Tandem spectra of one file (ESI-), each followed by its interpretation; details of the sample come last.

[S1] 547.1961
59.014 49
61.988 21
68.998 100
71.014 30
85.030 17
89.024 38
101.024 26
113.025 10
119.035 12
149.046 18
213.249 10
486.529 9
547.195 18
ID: Small ions: 119.035 C4H7O4-, 113.025 C5H5O3-, 101.024 C4H5O3-, 89.024 C3H5O3-, 85.030 C4H5O2-, 71.014 C3H3O2-, 59.014 C2H3O2-. Commonly read as 89.024 (lactate), though other structures fit. Formula candidates: C23H35N2O11S- 0.14. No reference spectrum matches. Energy setting: 27.5.

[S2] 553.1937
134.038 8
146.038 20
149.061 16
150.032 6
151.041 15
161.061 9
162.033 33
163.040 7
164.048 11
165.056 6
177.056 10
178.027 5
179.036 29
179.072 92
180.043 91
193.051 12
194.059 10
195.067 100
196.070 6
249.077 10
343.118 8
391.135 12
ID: [M-H]- of C26H34O13; a weak lead is COc1cc(C(O)C(CO)Oc2c(OC)cc(C=CCO)cc2OC2OC(CO)C(O)C(O)C2O)ccc1O or something close to it. Energy setting: 27.5.
Peak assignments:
146.038 C9H6O2-•
149.061 C9H9O2-
151.041 C8H7O3-
161.061 C10H9O2-
162.033 C9H6O3-•
163.040 C9H7O3-
164.048 C9H8O3-•
165.056 C9H9O3-
177.056 C10H9O3-
179.036 C9H7O4-
179.072 C10H11O3-
180.043 C9H8O4-•
193.051 C10H9O4-
195.067 C10H11O4-
249.077 C13H13O5-

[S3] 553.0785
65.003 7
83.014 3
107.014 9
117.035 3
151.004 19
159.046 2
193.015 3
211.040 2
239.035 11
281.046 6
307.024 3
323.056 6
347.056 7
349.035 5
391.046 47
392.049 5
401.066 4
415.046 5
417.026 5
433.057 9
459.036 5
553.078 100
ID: Ion C30H17O11-, likely [M-H]- of C30H18O11; structure open. Likely class: Flavonoids. Energy setting: 27.5.
Chance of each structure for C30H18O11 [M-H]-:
O=c1cc(-c2ccc(O)c(O)c2-c2c(O)cc(O)c3c(=O)cc(-c4ccc(O)cc4)oc23)oc2cc(O)cc(O)c12: 0.07
Hydroxyamentoflavone, O=c1cc(-c2cc(O)c(O)c(-c3c(O)cc(O)c4c(=O)cc(-c5ccc(O)cc5)oc34)c2)oc2cc(O)cc(O)c12: 0.04
something else: 0.89
Peak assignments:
65.003 C4HO-
83.014 C4H3O2-
117.035 C8H5O-
159.046 C10H7O2-
193.015 C9H5O5-
211.040 C13H7O3-
281.046 C16H9O5-
323.056 C18H11O6-
347.056 C20H11O6-
391.046 C21H11O8-
433.057 C23H13O9-
553.078 precursor

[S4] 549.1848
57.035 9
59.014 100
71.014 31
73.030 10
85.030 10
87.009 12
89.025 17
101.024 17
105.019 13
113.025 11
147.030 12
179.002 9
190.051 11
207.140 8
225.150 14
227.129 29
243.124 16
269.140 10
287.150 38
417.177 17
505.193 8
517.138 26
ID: Small ions: 113.025 C5H5O3-, 105.019 C3H5O4-, 101.024 C4H5O3-, 89.025 C3H5O3-, 87.009 C3H3O3-, 85.030 C4H5O2-, 73.030 C3H5O2-, 71.014 C3H3O2-, 59.014 C2H3O2-, 57.035 C3H5O-. Commonly read as 89.025 (lactate), though other structures fit. No formula scored well. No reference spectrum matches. Energy setting: 27.5.

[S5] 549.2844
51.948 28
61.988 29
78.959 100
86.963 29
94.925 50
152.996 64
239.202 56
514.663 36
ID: Ion formula probably C26H46O10P-. Energy setting: 27.5.
Peak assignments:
78.959 O3P-
152.996 C3H6O5P-
239.202 C15H27O2-

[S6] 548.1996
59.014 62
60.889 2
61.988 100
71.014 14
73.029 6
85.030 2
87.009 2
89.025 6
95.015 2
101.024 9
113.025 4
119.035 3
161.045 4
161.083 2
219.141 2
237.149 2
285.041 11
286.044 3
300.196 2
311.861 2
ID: Small ions: 101.024 C4H5O3-, 89.025 C3H5O3-, 73.029 C3H5O2-, 71.014 C3H3O2-, 59.014 C2H3O2-. No formula scored well. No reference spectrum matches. Energy setting: 27.5.

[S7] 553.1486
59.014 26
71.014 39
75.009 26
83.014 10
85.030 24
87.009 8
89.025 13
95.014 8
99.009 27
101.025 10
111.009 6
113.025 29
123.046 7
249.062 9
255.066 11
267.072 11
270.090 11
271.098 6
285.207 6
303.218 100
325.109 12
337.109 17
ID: Ion formula probably C26H30ClO11-. Energy setting: 27.5.
Peak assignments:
59.014 C2H3O2-
71.014 C3H3O2-
75.009 C2H3O3-
83.014 C4H3O2-
85.030 C4H5O2-
87.009 C3H3O3-
89.025 C3H5O3-
95.014 C5H3O2-
99.009 C4H3O3-
101.025 C4H5O3-
111.009 C5H3O3-
113.025 C5H5O3-
123.046 C7H7O2-
249.062 C9H13O8-
255.066 C15H11O4-
270.090 C16H14O4-•
271.098 C16H15O4-
325.109 C19H17O5-
337.109 C20H17O5-

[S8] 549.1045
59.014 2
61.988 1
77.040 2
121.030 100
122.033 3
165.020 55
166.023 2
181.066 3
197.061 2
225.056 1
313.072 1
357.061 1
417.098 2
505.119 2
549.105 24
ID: [M-H]- of C28H22O12; a weak lead is O=C(O)c1ccc(C(=O)OCCOC(=O)c2ccc(C(=O)OCCOC(=O)c3ccc(C(=O)O)cc3)cc2)cc1 or something close to it. Energy setting: 27.5.
Chance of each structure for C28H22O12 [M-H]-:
O=C(O)c1ccc(C(=O)OCCOC(=O)c2ccc(C(=O)OCCOC(=O)c3ccc(C(=O)O)cc3)cc2)cc1: 0.38
something else: 0.62
Peak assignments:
121.030 C7H5O2-
165.020 C8H5O4-
549.105 precursor

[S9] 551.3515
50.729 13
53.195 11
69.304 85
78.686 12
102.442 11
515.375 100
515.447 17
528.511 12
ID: Ion formula probably C32H52ClO5-. Some main peaks are unassigned, so the spectrum may be mixed. Energy setting: 27.5.

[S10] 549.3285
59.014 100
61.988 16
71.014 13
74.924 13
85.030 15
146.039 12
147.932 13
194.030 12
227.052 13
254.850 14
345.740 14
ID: Ion formula probably C27H49O11-. Energy setting: 27.5.
Peak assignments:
59.014 C2H3O2-
71.014 C3H3O2-
85.030 C4H5O2-

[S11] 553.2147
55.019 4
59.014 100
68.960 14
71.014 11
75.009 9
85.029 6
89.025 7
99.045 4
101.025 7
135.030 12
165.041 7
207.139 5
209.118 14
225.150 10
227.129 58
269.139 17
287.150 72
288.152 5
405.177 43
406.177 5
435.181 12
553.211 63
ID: Small ions: 101.025 C4H5O3-, 89.025 C3H5O3-, 85.029 C4H5O2-, 75.009 C2H3O3-, 71.014 C3H3O2-, 59.014 C2H3O2-. No formula scored well. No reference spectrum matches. Energy setting: 27.5.

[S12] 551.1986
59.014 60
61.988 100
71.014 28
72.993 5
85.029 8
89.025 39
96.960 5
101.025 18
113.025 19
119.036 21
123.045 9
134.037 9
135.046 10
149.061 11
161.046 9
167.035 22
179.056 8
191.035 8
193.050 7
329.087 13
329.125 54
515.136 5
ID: Ion formula probably C23H35O15-. Energy setting: 27.5.
Peak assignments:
59.014 C2H3O2-
71.014 C3H3O2-
72.993 C2HO3-
85.029 C4H5O2-
89.025 C3H5O3-
101.025 C4H5O3-
113.025 C5H5O3-
119.036 C4H7O4-
123.045 C7H7O2-
135.046 C8H7O2-
149.061 C9H9O2-
161.046 C6H9O5-
167.035 C8H7O4-
179.056 C6H11O6-
191.035 C10H7O4-
193.050 C10H9O4-
329.125 C15H21O8-

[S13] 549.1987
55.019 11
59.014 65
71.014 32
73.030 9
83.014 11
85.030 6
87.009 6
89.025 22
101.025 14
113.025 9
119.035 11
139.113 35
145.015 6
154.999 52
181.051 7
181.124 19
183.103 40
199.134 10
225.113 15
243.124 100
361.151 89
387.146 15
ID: Ion formula probably C27H33O12-. Energy setting: 27.5.
Peak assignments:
55.019 C3H3O-
59.014 C2H3O2-
71.014 C3H3O2-
73.030 C3H5O2-
83.014 C4H3O2-
85.030 C4H5O2-
87.009 C3H3O3-
89.025 C3H5O3-
101.025 C4H5O3-
113.025 C5H5O3-
119.035 C4H7O4-
139.113 C9H15O-
145.015 C5H5O5-
181.051 C9H9O4-
181.124 C11H17O2-
183.103 C10H15O3-
199.134 C11H19O3-
225.113 C12H17O4-
243.124 C12H19O5-
361.151 C16H25O9-
387.146 C21H23O7-

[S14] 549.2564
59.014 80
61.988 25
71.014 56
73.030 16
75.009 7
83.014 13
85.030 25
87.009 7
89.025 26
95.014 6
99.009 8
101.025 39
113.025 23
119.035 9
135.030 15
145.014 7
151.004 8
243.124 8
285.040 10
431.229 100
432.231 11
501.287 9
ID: Small ions: 119.035 C4H7O4-, 113.025 C5H5O3-, 101.025 C4H5O3-, 99.009 C4H3O3-, 95.014 C5H3O2-, 89.025 C3H5O3-, 87.009 C3H3O3-, 85.030 C4H5O2-, 83.014 C4H3O2-, 75.009 C2H3O3-, 73.030 C3H5O2-, 71.014 C3H3O2-, 59.014 C2H3O2-. Commonly read as 113.025 (hexuronic acid or hexose fragment), 89.025 (lactate), though other structures fit. Formula candidates: C26H37N4O9- 0.13. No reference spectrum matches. Energy setting: 27.5.

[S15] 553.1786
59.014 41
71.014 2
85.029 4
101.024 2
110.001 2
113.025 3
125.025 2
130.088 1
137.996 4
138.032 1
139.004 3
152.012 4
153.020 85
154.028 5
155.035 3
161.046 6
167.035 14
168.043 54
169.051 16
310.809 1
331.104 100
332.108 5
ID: Formula candidates: C22H33O16- 0.75. Under C22H33O16-: main product ions: 331.104 C14H19O9-, 169.051 C8H9O4-, 167.035 C8H7O4-, 161.046 C6H9O5-, 153.020 C7H5O4-, 59.014 C2H3O2-. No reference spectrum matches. Energy setting: 27.5.

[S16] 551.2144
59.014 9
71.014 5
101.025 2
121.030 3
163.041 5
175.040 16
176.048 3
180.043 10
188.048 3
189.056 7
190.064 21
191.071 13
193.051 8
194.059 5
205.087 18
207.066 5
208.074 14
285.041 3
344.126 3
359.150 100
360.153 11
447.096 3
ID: [M-H]- of C27H36O12; a weak lead is COc1cc(CC2COC(c3cc(OC)c(OC4OC(CO)C(O)C(O)C4O)c(OC)c3)C2CO)ccc1O or something close to it. Energy setting: 27.5.
Peak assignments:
59.014 C2H3O2-
71.014 C3H3O2-
163.041 C9H7O3-
175.040 C10H7O3-
180.043 C9H8O4-•
189.056 C11H9O3-
190.064 C11H10O3-•
191.071 C11H11O3-
193.051 C10H9O4-
205.087 C12H13O3-
207.066 C11H11O4-
208.074 C11H12O4-•
359.150 C20H23O6-

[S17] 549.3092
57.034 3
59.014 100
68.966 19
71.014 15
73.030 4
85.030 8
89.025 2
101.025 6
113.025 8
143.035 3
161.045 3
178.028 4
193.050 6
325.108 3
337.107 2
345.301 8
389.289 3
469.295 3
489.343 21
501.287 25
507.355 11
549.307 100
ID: Small ions: 113.025 C5H5O3-, 101.025 C4H5O3-, 85.030 C4H5O2-, 71.014 C3H3O2-, 59.014 C2H3O2-. No formula scored well. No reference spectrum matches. Energy setting: 27.5.

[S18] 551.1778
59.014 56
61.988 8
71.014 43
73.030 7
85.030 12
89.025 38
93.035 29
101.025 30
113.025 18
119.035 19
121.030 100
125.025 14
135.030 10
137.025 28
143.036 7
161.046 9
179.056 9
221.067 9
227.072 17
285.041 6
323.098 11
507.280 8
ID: [M-H]- of C26H32O13; a weak lead is O=C(OCc1ccccc1)c1ccccc1OC1OC(COC2OC(CO)C(O)C(O)C2O)C(O)C(O)C1O or something close to it. Energy setting: 27.5.
Chance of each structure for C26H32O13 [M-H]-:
O=C(OCc1ccccc1)c1ccccc1OC1OC(COC2OC(CO)C(O)C(O)C2O)C(O)C(O)C1O: 0.28
O=C(OCc1ccccc1OC1OC(COC2OC(CO)C(O)C(O)C2O)C(O)C(O)C1O)c1ccccc1 (in silico): 0.04
something else: 0.68
Peak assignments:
59.014 C2H3O2-
71.014 C3H3O2-
73.030 C3H5O2-
85.030 C4H5O2-
89.025 C3H5O3-
93.035 C6H5O-
101.025 C4H5O3-
113.025 C5H5O3-
119.035 C4H7O4-
121.030 C7H5O2-
125.025 C6H5O3-
135.030 C4H7O5-
137.025 C7H5O3-
143.036 C6H7O4-
161.046 C6H9O5-
179.056 C6H11O6-
221.067 C8H13O7-
227.072 C14H11O3-
285.041 C15H9O6-
323.098 C12H19O10-

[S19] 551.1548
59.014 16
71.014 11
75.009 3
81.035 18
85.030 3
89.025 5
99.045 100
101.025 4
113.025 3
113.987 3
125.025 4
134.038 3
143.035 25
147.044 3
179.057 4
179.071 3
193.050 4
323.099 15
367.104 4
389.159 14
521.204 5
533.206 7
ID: Small ions: 99.045 C5H7O2-, 89.025 C3H5O3-, 81.035 C5H5O-, 71.014 C3H3O2-, 59.014 C2H3O2-. No formula scored well. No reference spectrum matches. Energy setting: 27.5.

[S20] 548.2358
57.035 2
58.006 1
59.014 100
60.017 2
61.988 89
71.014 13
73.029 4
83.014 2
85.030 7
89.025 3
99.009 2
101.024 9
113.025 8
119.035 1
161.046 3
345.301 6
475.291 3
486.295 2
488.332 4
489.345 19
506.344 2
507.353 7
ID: Ion formula probably C24H38NO13-. Energy setting: 27.5.
Peak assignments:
59.014 C2H3O2-
71.014 C3H3O2-
73.029 C3H5O2-
85.030 C4H5O2-
101.024 C4H5O3-
113.025 C5H5O3-

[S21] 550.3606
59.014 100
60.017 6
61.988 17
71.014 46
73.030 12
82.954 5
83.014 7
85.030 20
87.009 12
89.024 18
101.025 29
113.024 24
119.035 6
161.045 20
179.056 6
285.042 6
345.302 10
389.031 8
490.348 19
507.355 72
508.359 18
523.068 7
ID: Mass differences fit HNCO to 507.355. Formula candidates: C27H52NO10- 0.82. Under C27H52NO10-: fragments: 507.355 C26H51O9-, 345.302 C20H41O4-, 179.056 C6H11O6-, 161.045 C6H9O5-, 119.035 C4H7O4-, 113.024 C5H5O3-, 101.025 C4H5O3-, 89.024 C3H5O3-, 87.009 C3H3O3-, 85.030 C4H5O2-, 83.014 C4H3O2-, 73.030 C3H5O2-, 71.014 C3H3O2-, 59.014 C2H3O2-. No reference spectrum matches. Energy setting: 27.5.

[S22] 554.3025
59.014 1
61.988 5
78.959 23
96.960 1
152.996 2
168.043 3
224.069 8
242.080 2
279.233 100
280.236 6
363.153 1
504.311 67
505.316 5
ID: Probably LPC 18:2, C26H50NO7P, as [M+Cl]-. Energy setting: 27.5.
Peak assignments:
279.233 C18H31O2-

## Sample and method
Source given for the study: Platycodon grandiflorus
Acquired on: Q Exactive
Title: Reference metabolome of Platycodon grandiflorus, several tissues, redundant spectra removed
